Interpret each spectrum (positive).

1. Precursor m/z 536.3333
1) [104.102] 11
2) [166.090] 5
3) [167.066] 4
4) [184.072] 62 "C5H15NO4P+"
5) [209.152] 4 "C13H21O2+"
6) [267.151] 5
7) [309.165] 4
8) [317.126] 4
9) [319.150] 5 "C11H28O8P+"
10) [337.112] 4
11) [393.195] 6
12) [393.224] 6
13) [419.240] 12
14) [434.234] 4
15) [445.262] 5
16) [461.250] 5
17) [475.306] 4
18) [478.248] 5
19) [500.316] 6
20) [516.305] 5
21) [518.327] 56 "C26H49NO7P+"
22) [518.387] 5
23) [519.330] 24
24) [533.244] 8
25) [533.308] 26
26) [534.318] 100
27) [534.372] 12
28) [536.328] 25 "precursor"
ID: Best ion formula, uncertain: C26H51NO8P+. Observed at 223 s.

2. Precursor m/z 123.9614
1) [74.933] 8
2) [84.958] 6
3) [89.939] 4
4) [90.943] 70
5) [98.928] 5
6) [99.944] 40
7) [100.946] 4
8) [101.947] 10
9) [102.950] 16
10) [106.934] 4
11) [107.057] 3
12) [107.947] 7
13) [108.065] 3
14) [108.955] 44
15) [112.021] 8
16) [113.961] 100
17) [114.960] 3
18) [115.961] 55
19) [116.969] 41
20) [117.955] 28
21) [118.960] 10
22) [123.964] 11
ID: Likely inorganic or metal-containing ion. Observed at 452 s.

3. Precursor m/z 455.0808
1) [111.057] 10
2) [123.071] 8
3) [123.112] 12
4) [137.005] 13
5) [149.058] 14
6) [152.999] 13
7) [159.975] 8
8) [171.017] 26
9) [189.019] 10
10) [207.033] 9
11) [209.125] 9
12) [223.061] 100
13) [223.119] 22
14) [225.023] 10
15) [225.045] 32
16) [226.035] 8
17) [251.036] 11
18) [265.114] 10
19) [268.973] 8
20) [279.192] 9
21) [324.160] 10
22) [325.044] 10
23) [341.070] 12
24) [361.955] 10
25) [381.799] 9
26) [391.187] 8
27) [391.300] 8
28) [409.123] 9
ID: Candidate ion formulas, none certain: C13H20N4O12P+ (score 0.15, explains 71%). Observed at 412 s.

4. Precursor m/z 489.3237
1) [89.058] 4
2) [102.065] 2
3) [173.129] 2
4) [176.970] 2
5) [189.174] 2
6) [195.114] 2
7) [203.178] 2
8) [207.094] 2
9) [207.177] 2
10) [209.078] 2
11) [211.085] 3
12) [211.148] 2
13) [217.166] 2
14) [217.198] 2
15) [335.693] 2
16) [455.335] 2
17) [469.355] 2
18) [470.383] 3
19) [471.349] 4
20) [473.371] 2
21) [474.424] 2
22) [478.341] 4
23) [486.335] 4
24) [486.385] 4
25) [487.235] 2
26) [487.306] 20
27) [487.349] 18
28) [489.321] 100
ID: Neutral losses: H2S to 455.335. By mass alone: 89.058 C4H9O2+. Possible markers: 89.058 (polyethylene glycol unit). Observed at 322 s.

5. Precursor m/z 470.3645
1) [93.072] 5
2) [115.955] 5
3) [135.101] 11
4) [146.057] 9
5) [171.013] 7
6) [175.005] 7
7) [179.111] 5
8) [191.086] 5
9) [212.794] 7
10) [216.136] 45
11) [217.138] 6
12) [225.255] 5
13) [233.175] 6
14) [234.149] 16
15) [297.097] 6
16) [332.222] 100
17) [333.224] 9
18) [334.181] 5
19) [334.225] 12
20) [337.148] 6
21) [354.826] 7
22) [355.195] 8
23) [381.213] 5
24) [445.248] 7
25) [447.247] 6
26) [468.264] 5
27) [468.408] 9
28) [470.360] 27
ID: By mass alone: 135.101 C6H15O3+. Candidate ion formulas, none certain: C27H52NO3S+ (score 0.13, explains 47%). Observed at 414 s.

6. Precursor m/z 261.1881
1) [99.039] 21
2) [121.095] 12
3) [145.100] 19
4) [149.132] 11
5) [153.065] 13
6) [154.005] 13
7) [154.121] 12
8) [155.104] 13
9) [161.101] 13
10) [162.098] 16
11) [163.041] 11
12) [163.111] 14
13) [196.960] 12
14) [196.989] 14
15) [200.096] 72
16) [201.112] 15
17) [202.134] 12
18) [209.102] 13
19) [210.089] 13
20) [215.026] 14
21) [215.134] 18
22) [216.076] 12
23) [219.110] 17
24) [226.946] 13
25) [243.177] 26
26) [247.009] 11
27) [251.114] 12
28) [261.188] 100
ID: Neutral losses: H2O to 243.177. Observed at 185 s.

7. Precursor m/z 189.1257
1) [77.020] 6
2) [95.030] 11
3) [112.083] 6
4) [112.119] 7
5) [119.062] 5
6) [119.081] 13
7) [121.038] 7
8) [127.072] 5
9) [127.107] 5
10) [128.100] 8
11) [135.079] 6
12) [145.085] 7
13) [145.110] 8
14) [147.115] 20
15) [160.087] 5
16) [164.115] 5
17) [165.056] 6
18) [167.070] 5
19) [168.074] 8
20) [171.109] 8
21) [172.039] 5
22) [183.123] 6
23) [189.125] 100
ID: Best ion formula, uncertain: C13H17O+. Another ion of the same compound would help confirm this. Observed at 142 s.

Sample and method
Sample origin: Homo sapiens
Instrument: maXis
Study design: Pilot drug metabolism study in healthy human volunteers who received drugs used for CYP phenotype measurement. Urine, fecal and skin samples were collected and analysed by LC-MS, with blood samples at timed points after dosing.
Project: DrugMetabolism
